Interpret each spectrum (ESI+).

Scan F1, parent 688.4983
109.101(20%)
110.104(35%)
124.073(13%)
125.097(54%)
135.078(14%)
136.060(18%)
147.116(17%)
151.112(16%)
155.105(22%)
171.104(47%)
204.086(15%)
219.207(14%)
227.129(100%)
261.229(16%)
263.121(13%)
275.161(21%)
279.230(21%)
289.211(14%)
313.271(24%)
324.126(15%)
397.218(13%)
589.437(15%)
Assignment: Fragments with one fitting formula: 151.112 C10H15O+, 125.097 C8H13O+, 109.101 C8H13+. Retention time: 968 s.

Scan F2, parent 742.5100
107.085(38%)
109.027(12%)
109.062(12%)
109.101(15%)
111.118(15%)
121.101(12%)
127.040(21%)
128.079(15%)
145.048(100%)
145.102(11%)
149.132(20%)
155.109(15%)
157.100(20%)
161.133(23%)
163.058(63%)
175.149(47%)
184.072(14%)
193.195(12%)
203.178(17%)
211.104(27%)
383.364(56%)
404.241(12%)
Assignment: Peaks explained: 383.364 C28H47+, 175.149 C13H19+, 145.048 C6H9O4+. Best ion formula, uncertain: C40H72NO11+. Confidence 0.61. Retention time: 970 s.

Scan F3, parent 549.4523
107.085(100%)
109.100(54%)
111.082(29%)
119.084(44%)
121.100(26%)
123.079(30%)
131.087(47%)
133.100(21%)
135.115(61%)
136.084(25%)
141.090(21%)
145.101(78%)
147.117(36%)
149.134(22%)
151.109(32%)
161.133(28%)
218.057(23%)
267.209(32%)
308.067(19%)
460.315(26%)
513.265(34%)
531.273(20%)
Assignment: Fragments with one fitting formula: 161.133 C12H17+, 147.117 C11H15+, 145.101 C11H13+. Retention time: 971 s.

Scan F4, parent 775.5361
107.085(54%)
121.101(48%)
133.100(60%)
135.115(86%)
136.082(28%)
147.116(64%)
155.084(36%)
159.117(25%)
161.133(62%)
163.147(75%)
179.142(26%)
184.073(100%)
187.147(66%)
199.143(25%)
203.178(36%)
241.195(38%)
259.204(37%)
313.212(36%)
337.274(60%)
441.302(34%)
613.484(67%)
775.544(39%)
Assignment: Losses from the precursor: C6H10O5 to 613.484. Fragments with one fitting formula: 163.147 C12H19+, 161.133 C12H17+, 159.117 C12H15+, 107.085 C8H11+. Retention time: 966 s.

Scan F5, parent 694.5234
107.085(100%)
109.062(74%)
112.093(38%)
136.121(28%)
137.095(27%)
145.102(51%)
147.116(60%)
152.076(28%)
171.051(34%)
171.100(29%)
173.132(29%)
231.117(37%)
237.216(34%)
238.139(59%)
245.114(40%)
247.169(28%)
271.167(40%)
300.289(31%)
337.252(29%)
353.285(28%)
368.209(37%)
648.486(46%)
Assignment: Fragment formulas: 648.486 C38H66NO7+, 147.116 C11H15+, 145.102 C11H13+, 107.085 C8H11+. Best ion formula, uncertain: C40H72NO8+. Confidence 0.57. Retention time: 962 s.

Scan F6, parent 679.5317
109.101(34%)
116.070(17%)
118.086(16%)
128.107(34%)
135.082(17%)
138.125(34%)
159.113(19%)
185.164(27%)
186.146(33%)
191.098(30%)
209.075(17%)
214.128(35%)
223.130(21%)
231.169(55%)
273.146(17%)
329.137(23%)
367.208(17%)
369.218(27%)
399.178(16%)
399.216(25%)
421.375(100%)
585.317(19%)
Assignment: Fragments with one fitting formula: 118.086 C5H12NO2+, 116.070 C5H10NO2+, 109.101 C8H13+. Retention time: 977 s.

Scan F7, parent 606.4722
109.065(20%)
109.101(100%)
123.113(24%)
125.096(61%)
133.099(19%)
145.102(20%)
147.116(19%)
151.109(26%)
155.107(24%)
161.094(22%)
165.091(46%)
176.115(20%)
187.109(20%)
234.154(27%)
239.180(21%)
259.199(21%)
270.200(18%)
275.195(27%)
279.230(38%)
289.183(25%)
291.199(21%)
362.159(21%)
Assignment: Fragments with one fitting formula: 155.107 C9H15O2+, 145.102 C11H13+, 109.101 C8H13+. Retention time: 971 s.

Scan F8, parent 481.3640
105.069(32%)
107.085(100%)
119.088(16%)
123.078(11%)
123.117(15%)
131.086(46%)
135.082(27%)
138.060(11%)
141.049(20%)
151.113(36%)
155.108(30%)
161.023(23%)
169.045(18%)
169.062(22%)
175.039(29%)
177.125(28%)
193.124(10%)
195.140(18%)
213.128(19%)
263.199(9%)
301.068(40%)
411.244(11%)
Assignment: Ion formula C30H50NaO3+; adduct and structure open. Another ion of the same compound would help confirm this. Retention time: 965 s.

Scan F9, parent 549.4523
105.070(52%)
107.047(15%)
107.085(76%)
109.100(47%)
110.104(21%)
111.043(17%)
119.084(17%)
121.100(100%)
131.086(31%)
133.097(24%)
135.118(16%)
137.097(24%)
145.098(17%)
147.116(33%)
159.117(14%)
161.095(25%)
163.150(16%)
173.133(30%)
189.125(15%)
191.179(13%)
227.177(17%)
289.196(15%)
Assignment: Fragments with one fitting formula: 173.133 C13H17+, 147.116 C11H15+, 131.086 C10H11+, 107.085 C8H11+, 105.070 C8H9+. Retention time: 968 s.

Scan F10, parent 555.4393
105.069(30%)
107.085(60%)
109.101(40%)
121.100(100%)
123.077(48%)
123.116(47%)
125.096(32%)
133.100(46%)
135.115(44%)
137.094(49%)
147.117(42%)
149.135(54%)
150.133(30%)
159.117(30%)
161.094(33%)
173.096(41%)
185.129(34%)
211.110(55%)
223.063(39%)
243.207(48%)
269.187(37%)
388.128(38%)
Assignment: Peaks explained: 211.110 C15H15O+, 137.094 C9H13O+, 123.116 C9H15+, 107.085 C8H11+. Best ion formula, uncertain: C36H59O4+. Confidence 0.88. Retention time: 974 s.

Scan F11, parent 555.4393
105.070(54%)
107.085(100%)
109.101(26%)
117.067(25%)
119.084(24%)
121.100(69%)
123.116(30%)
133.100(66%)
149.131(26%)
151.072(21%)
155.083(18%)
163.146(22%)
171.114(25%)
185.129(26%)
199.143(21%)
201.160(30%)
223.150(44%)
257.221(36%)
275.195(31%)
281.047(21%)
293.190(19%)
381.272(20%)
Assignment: Best ion formula, uncertain: C36H59O4+. This scan alone may not settle the call. Confidence 0.86. Retention time: 973 s.

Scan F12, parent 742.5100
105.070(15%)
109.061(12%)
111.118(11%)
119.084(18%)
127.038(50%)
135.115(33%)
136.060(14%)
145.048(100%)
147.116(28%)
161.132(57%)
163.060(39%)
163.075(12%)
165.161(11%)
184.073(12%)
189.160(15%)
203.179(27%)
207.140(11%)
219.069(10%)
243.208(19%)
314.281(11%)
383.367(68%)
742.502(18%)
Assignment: Peaks explained: 383.367 C28H47+, 161.132 C12H17+, 145.048 C6H9O4+. Best ion formula, uncertain: C40H72NO11+. Confidence 0.57. Retention time: 967 s.

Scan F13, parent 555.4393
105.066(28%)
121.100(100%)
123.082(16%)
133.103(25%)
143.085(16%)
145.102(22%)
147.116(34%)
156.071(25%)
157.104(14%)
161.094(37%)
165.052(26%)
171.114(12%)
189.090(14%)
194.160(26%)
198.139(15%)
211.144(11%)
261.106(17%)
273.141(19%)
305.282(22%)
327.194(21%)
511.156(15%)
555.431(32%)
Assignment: Best ion formula, uncertain: C36H59O4+. This scan alone may not settle the call. Confidence 0.86. Retention time: 976 s.

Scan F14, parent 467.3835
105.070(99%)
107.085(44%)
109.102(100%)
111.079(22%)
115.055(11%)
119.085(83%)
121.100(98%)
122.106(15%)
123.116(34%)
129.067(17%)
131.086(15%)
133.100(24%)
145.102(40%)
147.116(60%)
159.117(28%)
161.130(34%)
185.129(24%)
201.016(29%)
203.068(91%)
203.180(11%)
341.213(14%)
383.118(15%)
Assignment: Candidate ion formulas, none certain: C27H51N2O4+ 0.58. If C27H51N2O4+: fragments: 109.102 C8H13+, 105.070 C8H9+. Retention time: 972 s.

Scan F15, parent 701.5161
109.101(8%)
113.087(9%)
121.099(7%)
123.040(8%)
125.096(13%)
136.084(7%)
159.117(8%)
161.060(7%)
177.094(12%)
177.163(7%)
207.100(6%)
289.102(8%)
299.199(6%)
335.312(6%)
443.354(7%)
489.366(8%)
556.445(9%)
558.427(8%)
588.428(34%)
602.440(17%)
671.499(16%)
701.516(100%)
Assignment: Fragments with one fitting formula: 159.117 C12H15+, 109.101 C8H13+. Retention time: 977 s.

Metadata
Source: Oldenlandia diffusa
MS platform: 6545 Q-TOF LC/MS
Preparation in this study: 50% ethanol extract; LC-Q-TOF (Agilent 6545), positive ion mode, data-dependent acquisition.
Material: herbal medicine (traditional Chinese medicine) extract
Extract: 50% ethanol
Title: TCM BHSSC 50% EtOH extract Positive ion data
Tags: TCM, 50% EtOH extract
Accession: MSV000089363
